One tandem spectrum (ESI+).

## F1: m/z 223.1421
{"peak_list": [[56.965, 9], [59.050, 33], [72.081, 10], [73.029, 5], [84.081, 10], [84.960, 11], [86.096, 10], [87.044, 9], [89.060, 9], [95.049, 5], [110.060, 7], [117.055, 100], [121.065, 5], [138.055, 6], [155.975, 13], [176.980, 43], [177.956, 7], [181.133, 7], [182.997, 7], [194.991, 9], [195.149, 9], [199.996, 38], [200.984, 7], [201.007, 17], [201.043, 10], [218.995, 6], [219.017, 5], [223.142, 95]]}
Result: C10H20N2NaO2+; most likely C10H20N2O2 as [M+Na]+. No structure assigned. This ion alone may not settle the call. (p = 0.78). RT 1.2 min.
Fragment ions: m/z 59.050 C3H7O+ | m/z 72.081 C4H10N+ | m/z 73.029 C3H5O2+ | m/z 84.081 C5H10N+ | m/z 86.096 C5H12N+ | m/z 87.044 C4H7O2+ | m/z 95.049 C6H7O+ | m/z 110.060 C6H8NO+ | m/z 121.065 C8H9O+ | m/z 181.133 C10H17N2O+ (H3NaO lost) | m/z 223.142 C10H20N2NaO2+ precursor

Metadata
Species: Homo sapiens
MS platform: Q Exactive
Study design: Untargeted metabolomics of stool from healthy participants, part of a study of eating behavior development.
Material: stool
Extract: ethanol-water (9:1)
Clinical group: healthy
Method: C18 RP-UHPLC, Q Exactive, positive mode
Title: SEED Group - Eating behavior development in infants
Tags: Metabolomics
